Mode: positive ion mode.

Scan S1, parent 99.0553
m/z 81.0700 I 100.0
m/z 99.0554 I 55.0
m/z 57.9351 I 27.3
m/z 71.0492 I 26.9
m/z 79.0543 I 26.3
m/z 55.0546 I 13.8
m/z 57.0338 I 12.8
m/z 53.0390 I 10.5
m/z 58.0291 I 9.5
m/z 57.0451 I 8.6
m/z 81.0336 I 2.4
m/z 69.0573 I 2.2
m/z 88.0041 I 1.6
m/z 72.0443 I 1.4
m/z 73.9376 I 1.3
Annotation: Best ion formula, uncertain: C4H7N2O+. This spectrum alone may not be enough to confirm it. RT 0.2 min.

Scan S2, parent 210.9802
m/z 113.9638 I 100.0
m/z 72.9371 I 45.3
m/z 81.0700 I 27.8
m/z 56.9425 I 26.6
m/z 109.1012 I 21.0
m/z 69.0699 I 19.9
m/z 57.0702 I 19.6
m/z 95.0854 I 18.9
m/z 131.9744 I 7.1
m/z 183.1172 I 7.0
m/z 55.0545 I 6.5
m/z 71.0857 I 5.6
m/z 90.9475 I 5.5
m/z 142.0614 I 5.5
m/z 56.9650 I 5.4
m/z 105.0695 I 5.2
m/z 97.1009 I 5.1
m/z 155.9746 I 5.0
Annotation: Probably not a sample metabolite as such: iron adduct ion, FeC6H7N2O3+. RT 0.1 min.

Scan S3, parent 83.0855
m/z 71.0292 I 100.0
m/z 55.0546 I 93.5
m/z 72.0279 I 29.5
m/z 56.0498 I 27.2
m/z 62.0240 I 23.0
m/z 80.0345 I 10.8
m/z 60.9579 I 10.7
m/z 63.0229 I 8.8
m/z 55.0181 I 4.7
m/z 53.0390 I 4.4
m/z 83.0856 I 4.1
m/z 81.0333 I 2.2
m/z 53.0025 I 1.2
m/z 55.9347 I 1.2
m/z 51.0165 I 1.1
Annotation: Composition C6H11+; not identified further. This scan alone may not settle the call. RT 0.2 min.

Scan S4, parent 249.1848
m/z 249.1849 I 100.0 [precursor]
m/z 193.1221 I 40.0 [C12H17O2+ loss of C4H8]
m/z 57.0702 I 21.2 [C4H9+]
m/z 137.0596 I 8.9 [C8H9O2+]
m/z 95.0856 I 3.2 [C7H11+]
m/z 161.0959 I 2.6 [C11H13O+ loss of C5H12O]
m/z 231.2116 I 2.3
m/z 109.1010 I 1.8 [C8H13+]
m/z 127.8723 I 1.8
m/z 79.0589 I 1.6
m/z 117.1554 I 1.6
Annotation: [M+H]+ of C16H24O2; probably 3',5'-Bis(tert-butyl)-4'-hydroxyacetophenone, CC(=O)c1cc(C(C)(C)C)c(O)c(C(C)(C)C)c1 or a near isomer. RT 0.1 min.
Ranked candidates for C16H24O2 [M+H]+: 3',5'-Bis(tert-butyl)-4'-hydroxyacetophenone, CC(=O)c1cc(C(C)(C)C)c(O)c(C(C)(C)C)c1: 0.37; 1-(3,5-ditert-butyl-2-hydroxyphenyl)ethanone, CC(=O)c1cc(C(C)(C)C)cc(C(C)(C)C)c1O: 0.03; 7-tert-butyl-2,2,8-trimethyl-3,4-dihydrochromen-6-ol, Cc1c2c(cc(O)c1C(C)(C)C)CCC(C)(C)O2: 0.03; none of these: 0.57

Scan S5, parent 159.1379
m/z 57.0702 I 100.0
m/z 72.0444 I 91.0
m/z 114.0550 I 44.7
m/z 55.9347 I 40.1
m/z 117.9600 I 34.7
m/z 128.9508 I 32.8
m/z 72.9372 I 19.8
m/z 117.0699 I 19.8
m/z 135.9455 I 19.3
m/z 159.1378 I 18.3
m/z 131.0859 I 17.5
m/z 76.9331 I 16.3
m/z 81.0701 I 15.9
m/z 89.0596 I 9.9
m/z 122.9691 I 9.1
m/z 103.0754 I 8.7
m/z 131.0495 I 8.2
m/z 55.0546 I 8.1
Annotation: C9H19O2+; most likely C9H18O2 as [M+H]+. No structure assigned. Much of the strong signal is not assigned to this ion. RT 0.1 min.

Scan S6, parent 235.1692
m/z 235.1694 I 100.0 [precursor]
m/z 57.0702 I 32.4 [C4H9+]
m/z 179.1067 I 21.0 [C11H15O2+ loss of C4H8]
m/z 95.0855 I 7.0 [C7H11+]
m/z 81.0699 I 3.8 [C6H9+]
m/z 121.9573 I 2.7
m/z 105.0698 I 2.3 [C8H9+]
m/z 109.1013 I 2.2 [C8H13+]
m/z 133.1013 I 2.1 [C10H13+]
m/z 67.0544 I 2.1 [C5H7+]
m/z 97.0222 I 1.9
m/z 187.8276 I 1.6
m/z 69.0699 I 1.6 [C5H9+]
m/z 91.0544 I 1.4 [C7H7+]
m/z 82.9007 I 1.4
Annotation: [M+H]+ of C15H22O2; best candidate, uncertain: 3,5-Ditert-butyl-4-hydroxybenzaldehyde, CC(C)(C)c1cc(C=O)cc(C(C)(C)C)c1O. RT 0.1 min.
Ranked candidates for C15H22O2 [M+H]+: 3,5-Ditert-butyl-4-hydroxybenzaldehyde, CC(C)(C)c1cc(C=O)cc(C(C)(C)C)c1O: 0.50; 3,5-Di-tert-butylsalicylaldehyde, CC(C)(C)c1cc(C=O)c(O)c(C(C)(C)C)c1: 0.06; none of these: 0.44

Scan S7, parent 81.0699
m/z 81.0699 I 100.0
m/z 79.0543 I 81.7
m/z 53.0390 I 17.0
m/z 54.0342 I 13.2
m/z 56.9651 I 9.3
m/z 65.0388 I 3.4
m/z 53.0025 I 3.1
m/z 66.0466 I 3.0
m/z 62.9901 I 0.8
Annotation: Composition C6H9+; not identified further. RT 0.1 min.

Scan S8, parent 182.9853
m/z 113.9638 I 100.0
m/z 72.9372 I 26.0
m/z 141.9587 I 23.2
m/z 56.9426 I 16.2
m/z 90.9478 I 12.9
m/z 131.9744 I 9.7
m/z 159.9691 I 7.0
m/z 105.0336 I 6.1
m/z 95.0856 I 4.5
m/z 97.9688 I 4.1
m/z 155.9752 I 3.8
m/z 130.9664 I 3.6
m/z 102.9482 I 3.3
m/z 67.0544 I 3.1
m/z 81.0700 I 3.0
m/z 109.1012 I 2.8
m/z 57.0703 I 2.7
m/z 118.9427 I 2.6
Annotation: Likely inorganic or metal-containing ion. RT 0.1 min.

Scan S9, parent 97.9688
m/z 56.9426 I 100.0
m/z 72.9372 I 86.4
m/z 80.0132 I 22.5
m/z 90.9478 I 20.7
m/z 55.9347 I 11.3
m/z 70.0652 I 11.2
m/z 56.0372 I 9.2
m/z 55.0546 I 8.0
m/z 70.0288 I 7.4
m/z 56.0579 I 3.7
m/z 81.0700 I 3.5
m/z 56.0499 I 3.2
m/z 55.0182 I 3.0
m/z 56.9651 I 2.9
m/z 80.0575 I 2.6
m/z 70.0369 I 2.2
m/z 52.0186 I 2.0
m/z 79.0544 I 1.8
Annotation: Likely inorganic or metal-containing ion. RT 0.1 min.

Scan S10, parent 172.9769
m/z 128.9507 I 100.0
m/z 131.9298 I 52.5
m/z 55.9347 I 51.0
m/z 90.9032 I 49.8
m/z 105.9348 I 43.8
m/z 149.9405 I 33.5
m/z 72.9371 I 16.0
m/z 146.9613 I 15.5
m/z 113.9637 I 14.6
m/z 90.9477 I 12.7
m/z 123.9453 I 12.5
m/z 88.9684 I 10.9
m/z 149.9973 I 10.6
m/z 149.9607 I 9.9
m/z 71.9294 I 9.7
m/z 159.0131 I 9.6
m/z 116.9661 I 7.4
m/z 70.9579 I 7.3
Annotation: Likely inorganic or metal-containing ion. RT 0.3 min.

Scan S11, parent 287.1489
m/z 113.0597 I 100.0 [C6H9O2+]
m/z 69.0335 I 16.3 [C4H5O+]
m/z 207.8871 I 14.0
m/z 263.8756 I 7.4
m/z 197.8907 I 2.8
m/z 133.1011 I 2.3
m/z 216.8917 I 2.2
m/z 244.8850 I 2.2
m/z 263.9042 I 2.0
m/z 189.8758 I 1.8
m/z 225.8961 I 1.7
m/z 223.2401 I 1.7
m/z 84.9596 I 1.5
m/z 72.9370 I 1.5
m/z 100.9109 I 1.4
Annotation: [M+H]+ of C14H22O6; best candidate, uncertain: C=C(C)C(=O)OCCOCCOCCOC(=O)C(=C)C. This scan alone may not settle the call. RT 0.2 min.
Ranked candidates for C14H22O6 [M+H]+: C=C(C)C(=O)OCCOCCOCCOC(=O)C(=C)C: 0.62; none of these: 0.38

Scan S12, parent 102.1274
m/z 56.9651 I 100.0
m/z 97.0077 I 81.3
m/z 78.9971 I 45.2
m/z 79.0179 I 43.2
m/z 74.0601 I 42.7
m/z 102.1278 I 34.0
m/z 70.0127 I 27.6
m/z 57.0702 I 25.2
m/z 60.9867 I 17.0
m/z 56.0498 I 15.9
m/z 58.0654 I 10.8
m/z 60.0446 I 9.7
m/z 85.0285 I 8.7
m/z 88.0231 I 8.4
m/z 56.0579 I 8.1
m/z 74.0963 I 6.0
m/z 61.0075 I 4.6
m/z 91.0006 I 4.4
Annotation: C6H16N+; most likely C6H15N as [M+H]+. No structure assigned. Much of the strong signal is not assigned to this ion. RT 0.2 min.

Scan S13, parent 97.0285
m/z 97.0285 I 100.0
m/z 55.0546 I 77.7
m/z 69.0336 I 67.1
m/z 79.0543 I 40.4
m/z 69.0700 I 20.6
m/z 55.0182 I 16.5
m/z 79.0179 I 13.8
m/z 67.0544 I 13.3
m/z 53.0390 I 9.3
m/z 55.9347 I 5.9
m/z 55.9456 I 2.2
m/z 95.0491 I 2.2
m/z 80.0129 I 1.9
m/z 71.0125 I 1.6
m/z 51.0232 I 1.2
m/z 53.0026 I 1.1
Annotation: C5H5O2+; most likely C5H4O2 as [M+H]+. No structure assigned. RT 0.2 min.

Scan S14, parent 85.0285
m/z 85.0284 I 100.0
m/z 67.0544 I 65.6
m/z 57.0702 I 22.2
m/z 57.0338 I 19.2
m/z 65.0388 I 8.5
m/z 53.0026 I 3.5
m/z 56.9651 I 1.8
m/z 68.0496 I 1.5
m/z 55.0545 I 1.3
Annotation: C4H5O2+; most likely C4H4O2 as [M+H]+. No structure assigned. RT 0.2 min.

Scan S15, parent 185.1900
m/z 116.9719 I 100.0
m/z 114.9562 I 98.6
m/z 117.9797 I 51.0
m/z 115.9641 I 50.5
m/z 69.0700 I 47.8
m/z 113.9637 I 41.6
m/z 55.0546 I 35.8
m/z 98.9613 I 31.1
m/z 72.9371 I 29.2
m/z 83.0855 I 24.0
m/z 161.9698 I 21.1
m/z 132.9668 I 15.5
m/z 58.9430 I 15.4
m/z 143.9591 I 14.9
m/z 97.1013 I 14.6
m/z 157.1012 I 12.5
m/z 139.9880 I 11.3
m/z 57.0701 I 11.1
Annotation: Likely inorganic or metal-containing ion. RT 0.1 min.

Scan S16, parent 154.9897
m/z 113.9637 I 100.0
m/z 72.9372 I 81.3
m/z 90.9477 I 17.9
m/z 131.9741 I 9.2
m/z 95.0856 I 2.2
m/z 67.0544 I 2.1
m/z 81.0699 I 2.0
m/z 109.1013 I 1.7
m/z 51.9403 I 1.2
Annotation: Likely inorganic or metal-containing ion. RT 0.2 min.

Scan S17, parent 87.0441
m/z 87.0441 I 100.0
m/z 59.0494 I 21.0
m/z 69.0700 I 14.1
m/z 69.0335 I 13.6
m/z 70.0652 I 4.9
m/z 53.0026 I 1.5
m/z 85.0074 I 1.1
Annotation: Precursor loses H2O to 69.0335, CO to 59.0494. RT 0.2 min.

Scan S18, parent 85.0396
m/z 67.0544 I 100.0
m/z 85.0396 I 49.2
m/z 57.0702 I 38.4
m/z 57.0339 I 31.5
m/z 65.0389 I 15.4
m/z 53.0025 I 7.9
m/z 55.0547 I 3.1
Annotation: No annotation. RT 0.1 min.

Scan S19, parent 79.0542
m/z 79.0543 I 100.0 [precursor]
m/z 53.0390 I 35.3 [C4H5+ loss of C2H2]
m/z 77.0385 I 10.4
m/z 51.0233 I 5.8 [C4H3+ loss of C2H4]
m/z 57.4286 I 1.4
m/z 64.1445 I 1.3
m/z 68.0669 I 1.3
m/z 59.4246 I 1.2
Annotation: Composition C6H7+; not identified further. RT 0.2 min.

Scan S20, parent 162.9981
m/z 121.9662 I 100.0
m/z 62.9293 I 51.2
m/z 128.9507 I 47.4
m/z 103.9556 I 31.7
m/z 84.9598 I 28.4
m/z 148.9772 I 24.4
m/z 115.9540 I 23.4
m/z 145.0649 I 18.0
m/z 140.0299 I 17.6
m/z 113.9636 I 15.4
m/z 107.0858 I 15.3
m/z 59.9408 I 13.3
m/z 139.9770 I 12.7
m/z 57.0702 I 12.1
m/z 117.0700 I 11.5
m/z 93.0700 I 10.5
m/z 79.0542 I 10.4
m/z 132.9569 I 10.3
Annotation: Likely inorganic or metal-containing ion. RT 0.3 min.

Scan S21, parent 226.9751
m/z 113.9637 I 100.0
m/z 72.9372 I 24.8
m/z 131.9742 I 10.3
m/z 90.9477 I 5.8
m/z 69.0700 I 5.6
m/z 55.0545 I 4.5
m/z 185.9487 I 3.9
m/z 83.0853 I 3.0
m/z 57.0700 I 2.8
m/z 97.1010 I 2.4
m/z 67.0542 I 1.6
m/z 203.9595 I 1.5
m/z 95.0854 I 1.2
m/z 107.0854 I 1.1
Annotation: Probably not a sample metabolite as such: iron adduct ion, FeC6H7N2O4+. RT 0.1 min.

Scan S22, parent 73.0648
m/z 55.0546 I 100.0 [C4H7+ loss of H2O]
m/z 73.0648 I 42.1 [precursor]
m/z 71.0291 I 14.7
m/z 55.9347 I 10.2
m/z 53.0390 I 5.0
m/z 62.0240 I 4.7
m/z 58.0416 I 4.6
m/z 55.0182 I 3.8
m/z 56.0499 I 1.3
m/z 61.0106 I 1.1
Annotation: C4H9O+; most likely C4H8O as [M+H]+. No structure assigned. Likely class: Organooxygen compounds. RT 0.2 min.
Ranked candidates for C4H8O [M+H]+: Butanone, CCC(C)=O: 0.47; 2-methylpropanal, CC(C)C=O: 0.11; none of these: 0.42

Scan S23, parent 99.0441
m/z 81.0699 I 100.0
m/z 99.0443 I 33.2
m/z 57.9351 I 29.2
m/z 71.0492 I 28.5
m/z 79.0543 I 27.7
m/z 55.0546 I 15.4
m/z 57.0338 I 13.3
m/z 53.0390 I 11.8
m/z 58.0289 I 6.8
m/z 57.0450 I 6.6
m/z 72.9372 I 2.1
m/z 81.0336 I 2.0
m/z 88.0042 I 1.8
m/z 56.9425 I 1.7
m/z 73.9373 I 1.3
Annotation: C5H7O2+; most likely C5H6O2 as [M+H]+. No structure assigned. RT 0.1 min.

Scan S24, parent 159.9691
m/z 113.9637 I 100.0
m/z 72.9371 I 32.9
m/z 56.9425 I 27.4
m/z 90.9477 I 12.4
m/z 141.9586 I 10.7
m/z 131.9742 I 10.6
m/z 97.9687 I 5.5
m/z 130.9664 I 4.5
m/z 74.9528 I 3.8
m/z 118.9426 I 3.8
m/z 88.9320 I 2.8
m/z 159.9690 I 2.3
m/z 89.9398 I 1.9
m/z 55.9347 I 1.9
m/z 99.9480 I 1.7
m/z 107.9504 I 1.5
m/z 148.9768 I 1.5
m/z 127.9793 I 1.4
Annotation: Likely inorganic or metal-containing ion. RT 0.3 min.

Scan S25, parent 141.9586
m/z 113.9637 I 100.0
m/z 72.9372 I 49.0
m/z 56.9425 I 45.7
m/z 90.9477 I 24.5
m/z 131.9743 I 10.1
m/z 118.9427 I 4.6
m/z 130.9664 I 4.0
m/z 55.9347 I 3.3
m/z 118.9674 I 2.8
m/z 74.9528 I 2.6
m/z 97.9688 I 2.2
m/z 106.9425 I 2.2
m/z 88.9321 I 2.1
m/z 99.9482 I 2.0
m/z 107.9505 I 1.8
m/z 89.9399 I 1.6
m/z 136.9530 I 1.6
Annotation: Likely inorganic or metal-containing ion. RT 0.1 min.

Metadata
Mass spectrometer: Q Exactive
Study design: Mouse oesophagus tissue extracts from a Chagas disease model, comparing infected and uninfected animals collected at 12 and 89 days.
Run type: blank
Method: Q Exactive, positive mode, ddMS2
Study: Mice GIMap Oesophagus Positive
Accession: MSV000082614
